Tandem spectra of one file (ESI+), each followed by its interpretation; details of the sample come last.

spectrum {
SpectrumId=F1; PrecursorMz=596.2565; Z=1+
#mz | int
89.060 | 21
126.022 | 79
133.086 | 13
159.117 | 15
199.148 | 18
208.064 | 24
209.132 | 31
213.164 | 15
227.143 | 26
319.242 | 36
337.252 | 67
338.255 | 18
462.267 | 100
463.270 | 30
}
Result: [M+H]+ of C26H45NO10S2; a weak lead is 3-Sulfocholyltaurine, CC(CCC(=O)NCCS(=O)(=O)O)C1CCC2C3C(O)CC4CC(OS(=O)(=O)O)CCC4(C)C3CC(O)C12C or something close to it. Class: Steroids and steroid derivatives. Confidence 0.52. Retention time: 3.4 min.
Annotated peaks: 337.252: C24H33O+ | 319.242: C24H31+ | 227.143: C16H19O+ | 213.164: C16H21+ | 209.132: C16H17+ | 208.064: C7H14NO4S+ | 199.148: C15H19+ | 159.117: C12H15+ | 126.022: C2H8NO3S+ | 89.060: C4H9O2+
Chance of each structure for C26H45NO10S2 [M+H]+: 3-Sulfocholyltaurine, CC(CCC(=O)NCCS(=O)(=O)O)C1CCC2C3C(O)CC4CC(OS(=O)(=O)O)CCC4(C)C3CC(O)C12C, p=0.40 | CC(CCC(=O)NCCS(=O)(=O)O)C1CCC2C3C(OS(=O)(=O)O)CC4CC(O)CCC4(C)C3CC(O)C12C, p=0.13 | CC(CCC(=O)NCCS(=O)(=O)O)C1CCC2C3C(OS(=O)(=O)O)C(O)C4CC(O)CCC4(C)C3CCC12C, p=0.06 | other, p=0.41

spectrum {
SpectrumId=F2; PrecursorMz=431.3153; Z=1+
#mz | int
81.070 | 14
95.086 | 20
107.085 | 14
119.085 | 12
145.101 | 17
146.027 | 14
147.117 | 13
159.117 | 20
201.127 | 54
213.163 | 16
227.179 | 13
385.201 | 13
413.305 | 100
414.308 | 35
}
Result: Likely formula C27H46O6 ([M+H-2H2O]+, ion C27H43O4+). Class: Steroids and steroid derivatives. Confidence 0.70. Retention time: 3.8 min.
Annotated peaks: 413.305: C27H41O3+ (H2O lost) | 227.179: C17H23+ | 213.163: C16H21+ | 201.127: C14H17O+ | 159.117: C12H15+ | 147.117: C11H15+ | 145.101: C11H13+ | 119.085: C9H11+ | 107.085: C8H11+ | 95.086: C7H11+ | 81.070: C6H9+
Chance of each structure: CC(CCCC(C)(O)C(=O)O)C1CCC2C3C(O)CC4CC(O)CCC4(C)C3CC(O)C12C as [M+H-2H2O]+, p=0.12 | CC(=CCCC(C)C1CCC2C3C(O)CC4CC(O)CCC4(C)C3CC(O)C12C)C(=O)O as [M+H-H2O]+, p=0.04 | CC(CCC(O)C(C)C(=O)O)C1CCC2C3C(O)CC4CC(O)CCC4(C)C3CC(O)C12C as [M+H-2H2O]+, p=0.03 | other, p=0.81

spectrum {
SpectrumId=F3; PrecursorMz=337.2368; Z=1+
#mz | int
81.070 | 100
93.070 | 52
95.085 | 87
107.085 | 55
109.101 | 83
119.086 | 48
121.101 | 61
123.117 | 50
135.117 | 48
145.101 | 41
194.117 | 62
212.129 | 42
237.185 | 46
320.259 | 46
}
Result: Low-mass fragments fit 145.101 C11H13+, 135.117 C10H15+, 123.117 C9H15+, 119.086 C9H11+, 109.101 C8H13+, 107.085 C8H11+, 95.085 C7H11+, 93.070 C7H9+, 81.070 C6H9+. No formula scored well. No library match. Retention time: 3.2 min.

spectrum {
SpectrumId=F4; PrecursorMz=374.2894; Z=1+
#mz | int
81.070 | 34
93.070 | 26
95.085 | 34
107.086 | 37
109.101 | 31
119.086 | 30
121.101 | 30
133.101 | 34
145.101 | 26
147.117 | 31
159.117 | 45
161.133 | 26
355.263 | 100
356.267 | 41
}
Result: Best ion formula, uncertain: C20H40NO5+. A better scan would help confirm this. Confidence 0.78. Retention time: 3.6 min.
Annotated peaks: 161.133: C12H17+ | 159.117: C12H15+ | 147.117: C11H15+ | 145.101: C11H13+ | 119.086: C9H11+ | 109.101: C8H13+ | 107.086: C8H11+ | 95.085: C7H11+ | 93.070: C7H9+ | 81.070: C6H9+

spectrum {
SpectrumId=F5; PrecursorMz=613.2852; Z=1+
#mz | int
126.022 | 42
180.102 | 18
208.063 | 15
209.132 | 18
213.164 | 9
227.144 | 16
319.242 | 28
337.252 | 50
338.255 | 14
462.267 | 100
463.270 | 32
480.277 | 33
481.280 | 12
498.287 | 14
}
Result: [M+NH4]+ of C26H45NO10S2; a weak lead is 3-Sulfocholyltaurine, CC(CCC(=O)NCCS(=O)(=O)O)C1CCC2C3C(O)CC4CC(OS(=O)(=O)O)CCC4(C)C3CC(O)C12C or something close to it. Class: Steroids and steroid derivatives. Confidence 0.52. Retention time: 3.7 min.
Annotated peaks: 227.144: C16H19O+ | 213.164: C16H21+ | 208.063: C7H14NO4S+ | 180.102: C10H14NO2+ | 126.022: C2H8NO3S+
Chance of each structure for C26H45NO10S2 [M+NH4]+: 3-Sulfocholyltaurine, CC(CCC(=O)NCCS(=O)(=O)O)C1CCC2C3C(O)CC4CC(OS(=O)(=O)O)CCC4(C)C3CC(O)C12C, p=0.28 | CC(CCC(=O)NCCS(=O)(=O)O)C1CCC2C3C(OS(=O)(=O)O)CC4CC(O)CCC4(C)C3CC(O)C12C, p=0.14 | CC(CCC(=O)NCCS(=O)(=O)O)C1CCC2C3C(O)CC4CC(O)CCC4(C)C3CC(OS(=O)(=O)O)C12C (in silico), p=0.03 | other, p=0.55

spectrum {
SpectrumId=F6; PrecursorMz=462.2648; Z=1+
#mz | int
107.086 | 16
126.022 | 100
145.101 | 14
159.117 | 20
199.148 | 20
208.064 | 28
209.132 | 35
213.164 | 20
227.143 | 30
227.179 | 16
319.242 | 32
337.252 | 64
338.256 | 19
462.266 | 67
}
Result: Best ion formula, uncertain: C26H40NO4S+. Possibly formed in the source. Confidence 0.64. Retention time: 3.2 min.
Annotated peaks: 462.266: precursor | 337.252: C24H33O+ (C2H7NO3S lost) | 319.242: C24H31+ (C2H9NO4S lost) | 227.179: C17H23+ | 227.143: C16H19O+ | 213.164: C16H21+ | 209.132: C16H17+ | 208.064: C7H14NO4S+ | 199.148: C15H19+ | 159.117: C12H15+ | 145.101: C11H13+ | 126.022: C2H8NO3S+ | 107.086: C8H11+

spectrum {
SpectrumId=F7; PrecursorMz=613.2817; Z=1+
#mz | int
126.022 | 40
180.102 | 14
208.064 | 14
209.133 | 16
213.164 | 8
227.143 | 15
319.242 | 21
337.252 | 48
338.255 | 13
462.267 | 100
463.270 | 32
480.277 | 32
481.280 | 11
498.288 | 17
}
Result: [M+NH4]+ of C26H45NO10S2; a weak lead is 3-Sulfocholyltaurine, CC(CCC(=O)NCCS(=O)(=O)O)C1CCC2C3C(O)CC4CC(OS(=O)(=O)O)CCC4(C)C3CC(O)C12C or something close to it. Class: Steroids and steroid derivatives. Confidence 0.52. Retention time: 3.6 min.
Annotated peaks: 498.288: C23H48NO6S2+ (C3HNO4 lost) | 227.143: C16H19O+ | 213.164: C16H21+ | 208.064: C7H14NO4S+ | 180.102: C10H14NO2+ | 126.022: C2H8NO3S+
Chance of each structure for C26H45NO10S2 [M+NH4]+: 3-Sulfocholyltaurine, CC(CCC(=O)NCCS(=O)(=O)O)C1CCC2C3C(O)CC4CC(OS(=O)(=O)O)CCC4(C)C3CC(O)C12C, p=0.28 | CC(CCC(=O)NCCS(=O)(=O)O)C1CCC2C3C(OS(=O)(=O)O)CC4CC(O)CCC4(C)C3CC(O)C12C, p=0.14 | CC(CCC(=O)NCCS(=O)(=O)O)C1CCC2C3C(O)CC4CC(O)CCC4(C)C3CC(OS(=O)(=O)O)C12C (in silico), p=0.03 | other, p=0.55

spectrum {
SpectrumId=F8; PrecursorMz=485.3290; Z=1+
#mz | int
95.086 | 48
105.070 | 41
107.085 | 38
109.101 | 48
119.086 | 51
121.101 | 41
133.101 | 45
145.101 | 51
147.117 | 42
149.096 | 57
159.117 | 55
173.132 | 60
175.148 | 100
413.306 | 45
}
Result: Likely formula C30H44O5 ([M+H]+, ion C30H45O5+). Confidence 0.84. Retention time: 3.8 min.
Annotated peaks: 413.306: C27H41O3+ (C3H4O2 lost) | 175.148: C13H19+ | 173.132: C13H17+ | 159.117: C12H15+ | 149.096: C10H13O+ | 147.117: C11H15+ | 145.101: C11H13+ | 119.086: C9H11+ | 109.101: C8H13+ | 107.085: C8H11+ | 105.070: C8H9+ | 95.086: C7H11+

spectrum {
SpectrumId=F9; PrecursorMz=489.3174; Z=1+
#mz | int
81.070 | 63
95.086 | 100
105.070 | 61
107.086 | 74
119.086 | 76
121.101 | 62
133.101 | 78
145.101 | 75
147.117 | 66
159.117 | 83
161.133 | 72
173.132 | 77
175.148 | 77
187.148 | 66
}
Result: Low-mass fragments fit 173.132 C13H17+, 161.133 C12H17+, 159.117 C12H15+, 147.117 C11H15+, 145.101 C11H13+, 119.086 C9H11+, 107.086 C8H11+, 105.070 C8H9+, 95.086 C7H11+, 81.070 C6H9+. Formula candidates: C24H45N2O8+ (score 0.10, explains 100%). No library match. Retention time: 3.5 min.

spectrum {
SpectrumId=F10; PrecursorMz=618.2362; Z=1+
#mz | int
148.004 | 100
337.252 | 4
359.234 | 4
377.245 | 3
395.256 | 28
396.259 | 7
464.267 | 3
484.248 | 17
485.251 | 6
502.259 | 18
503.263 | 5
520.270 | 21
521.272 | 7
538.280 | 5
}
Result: [M+Na]+ of C26H45NO10S2; a weak lead is 3-Sulfocholyltaurine, CC(CCC(=O)NCCS(=O)(=O)O)C1CCC2C3C(O)CC4CC(OS(=O)(=O)O)CCC4(C)C3CC(O)C12C or something close to it. Class: Steroids and steroid derivatives. Confidence 0.52. Retention time: 3.2 min.
Annotated peaks: 538.280: C26H45NNaO7S+ (SO3 lost) | 520.270: C26H43NNaO6S+ (H2O4S lost)
Chance of each structure for C26H45NO10S2 [M+Na]+: 3-Sulfocholyltaurine, CC(CCC(=O)NCCS(=O)(=O)O)C1CCC2C3C(O)CC4CC(OS(=O)(=O)O)CCC4(C)C3CC(O)C12C, p=0.14 | CC(CCC(=O)NCCS(=O)(=O)O)C1CCC2C3C(OS(=O)(=O)O)CC4CC(O)CCC4(C)C3CC(O)C12C, p=0.09 | CC(CCC(=O)NCCS(=O)(=O)O)C1CCC2C3C(OS(=O)(=O)O)C(O)C4CC(O)CCC4(C)C3CCC12C, p=0.07 | other, p=0.70

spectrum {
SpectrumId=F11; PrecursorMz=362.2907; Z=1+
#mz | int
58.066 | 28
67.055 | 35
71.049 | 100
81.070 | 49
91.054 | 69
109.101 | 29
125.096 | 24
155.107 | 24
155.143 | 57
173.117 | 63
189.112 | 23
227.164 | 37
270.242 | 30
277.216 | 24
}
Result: Ion formula C19H40NO5+; adduct and structure open. Class: Fatty Acyls. A better scan would help confirm this. Confidence 0.96. Retention time: 4.3 min.
Annotated peaks: 277.216: C18H29O2+ (CH11NO3 lost) | 270.242: C16H32NO2+ (C3H8O3 lost) | 189.112: C9H17O4+ (C10H23NO lost) | 173.117: C9H17O3+ (C10H23NO2 lost) | 155.143: C10H19O+ | 155.107: C9H15O2+ | 125.096: C8H13O+ | 109.101: C8H13+ | 91.054: C7H7+ | 81.070: C6H9+ | 71.049: C4H7O+ | 67.055: C5H7+

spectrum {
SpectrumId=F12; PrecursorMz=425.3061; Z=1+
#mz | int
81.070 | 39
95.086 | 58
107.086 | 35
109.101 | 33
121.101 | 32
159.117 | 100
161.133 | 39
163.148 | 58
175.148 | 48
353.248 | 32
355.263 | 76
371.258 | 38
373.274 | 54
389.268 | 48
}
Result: Best ion formula, uncertain: C28H41O3+. Confidence 0.74. Retention time: 4.3 min.
Annotated peaks: 373.274: C24H37O3+ (C4H4 lost) | 371.258: C24H35O3+ (C4H6 lost) | 355.263: C24H35O2+ (C4H6O lost) | 353.248: C24H33O2+ (C4H8O lost) | 175.148: C13H19+ | 163.148: C12H19+ | 161.133: C12H17+ | 159.117: C12H15+ | 109.101: C8H13+ | 107.086: C8H11+ | 95.086: C7H11+ | 81.070: C6H9+
Chance of each structure for C28H44O5 [M+H-2H2O]+: CC(CCC(=O)OCC=CCO)C1CCC2C3CC(=O)C4CC(O)CCC4(C)C3CCC12C, p=0.13 | CC(CCC(=O)OCC#CCO)C1CCC2C3C(O)CC4CC(O)CCC4(C)C3CCC12C (in silico), p=0.03 | other, p=0.84

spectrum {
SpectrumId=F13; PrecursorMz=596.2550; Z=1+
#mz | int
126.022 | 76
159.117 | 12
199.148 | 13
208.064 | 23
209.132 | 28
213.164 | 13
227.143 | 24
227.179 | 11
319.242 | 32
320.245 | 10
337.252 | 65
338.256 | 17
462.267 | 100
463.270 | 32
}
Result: [M+H]+ of C26H45NO10S2; a weak lead is 3-Sulfocholyltaurine, CC(CCC(=O)NCCS(=O)(=O)O)C1CCC2C3C(O)CC4CC(OS(=O)(=O)O)CCC4(C)C3CC(O)C12C or something close to it. Class: Steroids and steroid derivatives. Confidence 0.52. Retention time: 3.1 min.
Annotated peaks: 337.252: C24H33O+ | 319.242: C24H31+ | 227.179: C17H23+ | 227.143: C16H19O+ | 213.164: C16H21+ | 209.132: C16H17+ | 208.064: C7H14NO4S+ | 199.148: C15H19+ | 159.117: C12H15+ | 126.022: C2H8NO3S+
Chance of each structure for C26H45NO10S2 [M+H]+: 3-Sulfocholyltaurine, CC(CCC(=O)NCCS(=O)(=O)O)C1CCC2C3C(O)CC4CC(OS(=O)(=O)O)CCC4(C)C3CC(O)C12C, p=0.40 | CC(CCC(=O)NCCS(=O)(=O)O)C1CCC2C3C(OS(=O)(=O)O)CC4CC(O)CCC4(C)C3CC(O)C12C, p=0.13 | CC(CCC(=O)NCCS(=O)(=O)O)C1CCC2C3C(OS(=O)(=O)O)C(O)C4CC(O)CCC4(C)C3CCC12C, p=0.06 | other, p=0.41

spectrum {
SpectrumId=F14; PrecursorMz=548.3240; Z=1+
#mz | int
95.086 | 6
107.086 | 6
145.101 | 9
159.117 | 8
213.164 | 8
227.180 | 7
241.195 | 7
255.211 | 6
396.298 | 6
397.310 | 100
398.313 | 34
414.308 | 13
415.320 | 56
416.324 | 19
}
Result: Likely formula C27H46O8S ([M+NH4]+, ion C27H50NO8S+). Retention time: 4.4 min.

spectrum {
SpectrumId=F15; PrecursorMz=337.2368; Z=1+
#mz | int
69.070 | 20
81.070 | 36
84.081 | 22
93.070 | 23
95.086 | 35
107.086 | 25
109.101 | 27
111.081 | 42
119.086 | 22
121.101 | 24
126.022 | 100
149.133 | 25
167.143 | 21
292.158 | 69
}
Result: Low-mass fragments fit 149.133 C11H17+, 119.086 C9H11+, 109.101 C8H13+, 107.086 C8H11+, 95.086 C7H11+, 93.070 C7H9+, 84.081 C5H10N+, 81.070 C6H9+, 69.070 C5H9+. Often a marker: 84.081 (lysine or pipecolate immonium); isomers are possible. No formula scored well. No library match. Retention time: 2.9 min.

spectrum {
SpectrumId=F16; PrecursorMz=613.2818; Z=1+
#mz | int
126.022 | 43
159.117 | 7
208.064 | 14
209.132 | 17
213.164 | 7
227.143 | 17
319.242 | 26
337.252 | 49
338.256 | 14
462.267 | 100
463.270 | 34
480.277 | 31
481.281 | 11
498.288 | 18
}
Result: [M+NH4]+ of C26H45NO10S2; a weak lead is 3-Sulfocholyltaurine, CC(CCC(=O)NCCS(=O)(=O)O)C1CCC2C3C(O)CC4CC(OS(=O)(=O)O)CCC4(C)C3CC(O)C12C or something close to it. Class: Steroids and steroid derivatives. Confidence 0.52. Retention time: 3.2 min.
Annotated peaks: 498.288: C23H48NO6S2+ (C3HNO4 lost) | 227.143: C16H19O+ | 213.164: C16H21+ | 208.064: C7H14NO4S+ | 159.117: C12H15+ | 126.022: C2H8NO3S+
Chance of each structure for C26H45NO10S2 [M+NH4]+: 3-Sulfocholyltaurine, CC(CCC(=O)NCCS(=O)(=O)O)C1CCC2C3C(O)CC4CC(OS(=O)(=O)O)CCC4(C)C3CC(O)C12C, p=0.28 | CC(CCC(=O)NCCS(=O)(=O)O)C1CCC2C3C(OS(=O)(=O)O)CC4CC(O)CCC4(C)C3CC(O)C12C, p=0.14 | CC(CCC(=O)NCCS(=O)(=O)O)C1CCC2C3C(O)CC4CC(O)CCC4(C)C3CC(OS(=O)(=O)O)C12C (in silico), p=0.03 | other, p=0.55

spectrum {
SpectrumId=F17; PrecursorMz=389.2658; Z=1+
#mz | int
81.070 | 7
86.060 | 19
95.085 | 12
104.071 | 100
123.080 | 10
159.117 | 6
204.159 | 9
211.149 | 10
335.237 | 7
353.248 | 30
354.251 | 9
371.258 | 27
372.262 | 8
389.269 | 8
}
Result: Ion formula C24H37O4+; adduct and structure open. Some main peaks are unassigned, so the spectrum may be mixed. Retention time: 3.1 min.

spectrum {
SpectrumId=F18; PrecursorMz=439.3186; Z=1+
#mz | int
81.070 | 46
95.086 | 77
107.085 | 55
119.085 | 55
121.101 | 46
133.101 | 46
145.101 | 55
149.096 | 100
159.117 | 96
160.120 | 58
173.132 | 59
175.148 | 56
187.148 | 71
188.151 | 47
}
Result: Best ion formula, uncertain: C29H43O3+. Confidence 0.76. Retention time: 4.2 min.
Annotated peaks: 187.148: C14H19+ | 175.148: C13H19+ | 173.132: C13H17+ | 159.117: C12H15+ | 149.096: C10H13O+ | 145.101: C11H13+ | 119.085: C9H11+ | 107.085: C8H11+ | 95.086: C7H11+ | 81.070: C6H9+

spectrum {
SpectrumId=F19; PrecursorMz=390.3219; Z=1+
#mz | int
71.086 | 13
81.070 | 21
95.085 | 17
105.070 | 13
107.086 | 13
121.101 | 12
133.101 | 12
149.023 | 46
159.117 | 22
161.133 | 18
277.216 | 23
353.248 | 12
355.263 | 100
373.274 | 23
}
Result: Likely formula C21H40O5 ([M+NH4]+, ion C21H44NO5+). A better scan would help confirm this. Confidence 0.73. Retention time: 4.3 min.
Annotated peaks: 277.216: C18H29O2+ (C3H15NO3 lost) | 161.133: C12H17+ | 159.117: C12H15+ | 107.086: C8H11+ | 105.070: C8H9+ | 95.085: C7H11+ | 81.070: C6H9+ | 71.086: C5H11+

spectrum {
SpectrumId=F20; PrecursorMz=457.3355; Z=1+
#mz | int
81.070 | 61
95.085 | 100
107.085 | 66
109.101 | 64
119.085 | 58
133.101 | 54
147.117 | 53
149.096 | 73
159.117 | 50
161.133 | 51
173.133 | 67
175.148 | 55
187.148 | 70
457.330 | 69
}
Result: Tentatively the lipid CAR 18:2;O2 (C25H45NO6, [M+H]+). The selected precursor is its M+1 isotope peak. Confidence 0.64. Retention time: 3.8 min.

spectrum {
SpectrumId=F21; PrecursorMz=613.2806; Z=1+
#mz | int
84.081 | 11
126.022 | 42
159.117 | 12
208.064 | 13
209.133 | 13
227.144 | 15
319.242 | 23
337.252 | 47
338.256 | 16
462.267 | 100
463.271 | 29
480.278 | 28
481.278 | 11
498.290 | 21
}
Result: [M+NH4]+ of C26H45NO10S2; a weak lead is 3-Sulfocholyltaurine, CC(CCC(=O)NCCS(=O)(=O)O)C1CCC2C3C(O)CC4CC(OS(=O)(=O)O)CCC4(C)C3CC(O)C12C or something close to it. Class: Steroids and steroid derivatives. Confidence 0.52. Retention time: 4.1 min.
Annotated peaks: 498.290: C23H48NO6S2+ (C3HNO4 lost) | 227.144: C16H19O+ | 208.064: C7H14NO4S+ | 159.117: C12H15+ | 126.022: C2H8NO3S+ | 84.081: C5H10N+
Chance of each structure for C26H45NO10S2 [M+NH4]+: 3-Sulfocholyltaurine, CC(CCC(=O)NCCS(=O)(=O)O)C1CCC2C3C(O)CC4CC(OS(=O)(=O)O)CCC4(C)C3CC(O)C12C, p=0.28 | CC(CCC(=O)NCCS(=O)(=O)O)C1CCC2C3C(OS(=O)(=O)O)CC4CC(O)CCC4(C)C3CC(O)C12C, p=0.14 | CC(CCC(=O)NCCS(=O)(=O)O)C1CCC2C3C(O)CC4CC(O)CCC4(C)C3CC(OS(=O)(=O)O)C12C (in silico), p=0.03 | other, p=0.55

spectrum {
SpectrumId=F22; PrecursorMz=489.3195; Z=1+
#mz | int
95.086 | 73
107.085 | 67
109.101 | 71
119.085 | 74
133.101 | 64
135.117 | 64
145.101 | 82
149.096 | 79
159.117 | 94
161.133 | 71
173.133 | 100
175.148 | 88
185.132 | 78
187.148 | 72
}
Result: [M+H]+ of C29H44O6; a weak lead is CC1(C)CCC2(C(=O)O)CCC3=C(CCC4C3(C)CCC3C4(C)CC(O)C(O)C3(C)C(=O)O)C2C1 or something close to it. A better scan would help confirm this. Confidence 0.52. Retention time: 3.8 min.
Annotated peaks: 187.148: C14H19+ | 185.132: C14H17+ | 175.148: C13H19+ | 173.133: C13H17+ | 161.133: C12H17+ | 159.117: C12H15+ | 149.096: C10H13O+ | 145.101: C11H13+ | 135.117: C10H15+ | 119.085: C9H11+ | 109.101: C8H13+ | 107.085: C8H11+ | 95.086: C7H11+
Chance of each structure for C29H44O6 [M+H]+: CC1(C)CCC2(C(=O)O)CCC3=C(CCC4C3(C)CCC3C4(C)CC(O)C(O)C3(C)C(=O)O)C2C1, p=0.34 | other, p=0.66

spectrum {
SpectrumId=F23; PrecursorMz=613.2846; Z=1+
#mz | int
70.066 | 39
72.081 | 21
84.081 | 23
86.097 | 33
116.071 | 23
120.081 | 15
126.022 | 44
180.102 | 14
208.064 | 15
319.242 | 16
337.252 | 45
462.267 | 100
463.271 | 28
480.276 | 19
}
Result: [M+NH4]+ of C26H45NO10S2; a weak lead is 3-Sulfocholyltaurine, CC(CCC(=O)NCCS(=O)(=O)O)C1CCC2C3C(O)CC4CC(OS(=O)(=O)O)CCC4(C)C3CC(O)C12C or something close to it. Class: Steroids and steroid derivatives. Confidence 0.52. Retention time: 2.8 min.
Annotated peaks: 208.064: C7H14NO4S+ | 180.102: C10H14NO2+ | 126.022: C2H8NO3S+ | 120.081: C8H10N+ | 116.071: C5H10NO2+ | 86.097: C5H12N+ | 84.081: C5H10N+ | 72.081: C4H10N+ | 70.066: C4H8N+
Chance of each structure for C26H45NO10S2 [M+NH4]+: 3-Sulfocholyltaurine, CC(CCC(=O)NCCS(=O)(=O)O)C1CCC2C3C(O)CC4CC(OS(=O)(=O)O)CCC4(C)C3CC(O)C12C, p=0.39 | CC(CCC(=O)NCCS(=O)(=O)O)C1CCC2C3C(OS(=O)(=O)O)CC4CC(O)CCC4(C)C3CC(O)C12C, p=0.04 | other, p=0.57

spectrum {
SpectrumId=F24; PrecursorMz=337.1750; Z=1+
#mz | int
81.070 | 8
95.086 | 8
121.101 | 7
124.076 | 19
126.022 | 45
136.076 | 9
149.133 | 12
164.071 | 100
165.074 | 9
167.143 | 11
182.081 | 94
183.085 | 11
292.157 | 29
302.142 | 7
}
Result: Best ion formula, uncertain: C17H25N2O5+. A better scan would help confirm this. Confidence 0.77. Retention time: 2.8 min.
Annotated peaks: 182.081: C9H12NO3+ (C8H13NO2 lost) | 167.143: C11H19O+ (C6H6N2O4 lost) | 164.071: C9H10NO2+ (C8H15NO3 lost) | 149.133: C11H17+ (C6H8N2O5 lost) | 136.076: C8H10NO+ | 124.076: C7H10NO+ | 95.086: C7H11+ | 81.070: C6H9+

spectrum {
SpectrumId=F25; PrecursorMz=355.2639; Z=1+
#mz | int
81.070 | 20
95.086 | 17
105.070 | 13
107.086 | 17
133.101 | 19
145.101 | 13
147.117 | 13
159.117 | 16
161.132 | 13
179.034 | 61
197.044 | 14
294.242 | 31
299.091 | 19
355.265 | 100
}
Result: Best ion formula, uncertain: C24H35O2+. Confidence 0.57. Retention time: 4.1 min.
Annotated peaks: 355.265: precursor | 161.132: C12H17+ (C12H18O2 lost) | 159.117: C12H15+ (C12H20O2 lost) | 147.117: C11H15+ | 145.101: C11H13+ | 107.086: C8H11+ | 105.070: C8H9+ | 95.086: C7H11+ | 81.070: C6H9+

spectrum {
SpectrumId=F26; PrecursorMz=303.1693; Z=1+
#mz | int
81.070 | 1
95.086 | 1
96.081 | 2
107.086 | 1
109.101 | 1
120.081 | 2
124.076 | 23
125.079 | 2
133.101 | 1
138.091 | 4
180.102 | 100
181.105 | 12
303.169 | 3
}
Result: Best ion formula, uncertain: C17H23N2O3+. Confidence 0.53. Retention time: 3.0 min.
Annotated peaks: 303.169: precursor | 180.102: C10H14NO2+ (C7H9NO lost) | 124.076: C7H10NO+ (C10H13NO2 lost)

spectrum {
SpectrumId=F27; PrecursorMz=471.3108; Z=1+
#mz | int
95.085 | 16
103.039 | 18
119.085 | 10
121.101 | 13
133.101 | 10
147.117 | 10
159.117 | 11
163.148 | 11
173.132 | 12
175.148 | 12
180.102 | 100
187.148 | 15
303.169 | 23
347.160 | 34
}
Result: Low-mass fragments fit 173.132 C13H17+, 163.148 C12H19+, 159.117 C12H15+, 147.117 C11H15+, 119.085 C9H11+, 103.039 C4H7O3+, 95.085 C7H11+. No formula scored well. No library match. Retention time: 3.3 min.

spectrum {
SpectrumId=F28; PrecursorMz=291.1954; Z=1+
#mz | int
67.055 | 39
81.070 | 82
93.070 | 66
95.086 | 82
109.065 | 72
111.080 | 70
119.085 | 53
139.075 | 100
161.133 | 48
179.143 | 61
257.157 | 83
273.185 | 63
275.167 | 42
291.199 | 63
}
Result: Mass differences fit H2O to 273.185. Low-mass fragments fit 161.133 C12H17+, 119.085 C9H11+, 95.086 C7H11+, 93.070 C7H9+, 81.070 C6H9+, 67.055 C5H7+. No formula scored well. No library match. Retention time: 2.8 min.

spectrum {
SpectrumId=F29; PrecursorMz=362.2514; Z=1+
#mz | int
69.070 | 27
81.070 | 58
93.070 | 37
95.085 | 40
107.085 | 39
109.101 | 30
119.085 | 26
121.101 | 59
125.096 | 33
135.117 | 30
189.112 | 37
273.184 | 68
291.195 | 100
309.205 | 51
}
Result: Likely formula C18H32O6 ([M+NH4]+, ion C18H36NO6+). A better scan would help confirm this. Confidence 0.88. Retention time: 3.1 min.
Annotated peaks: 309.205: C18H29O4+ (2 H2O + NH3 lost) | 291.195: C18H27O3+ (H9NO3 lost) | 273.184: C18H25O2+ (H11NO4 lost) | 189.112: C9H17O4+ (C9H19NO2 lost) | 135.117: C10H15+ | 125.096: C8H13O+ | 119.085: C9H11+ | 109.101: C8H13+ | 107.085: C8H11+ | 95.085: C7H11+ | 93.070: C7H9+ | 81.070: C6H9+ | 69.070: C5H9+
Chance of each structure for C18H32O6 [M+NH4]+: delta14-10-PhytoF, CCC(O)C=CC1OC(C(O)CCCCCCCC(=O)O)CC1O, p=0.10 | delta14-9-PhytoF, CCC(O)C=CC(O)C1CC(O)C(CCCCCCCC(=O)O)O1, p=0.05 | FA 18:2+4O, CCC(O)C1CC(O)C(C=CC(O)CCCCCCCC(=O)O)O1, p=0.05 | delta10-13-PhytoF, CCC1OC(C(O)C=CC(O)CCCCCCCC(=O)O)CC1O, p=0.04 | other, p=0.76

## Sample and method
Organism or sample type: Mus musculus
Acquired on: Q Exactive
Preparation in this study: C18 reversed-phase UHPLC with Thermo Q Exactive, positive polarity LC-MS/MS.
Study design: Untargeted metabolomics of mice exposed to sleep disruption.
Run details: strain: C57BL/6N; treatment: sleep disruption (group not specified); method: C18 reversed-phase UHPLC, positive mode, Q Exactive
Study: ONR MouseStudy
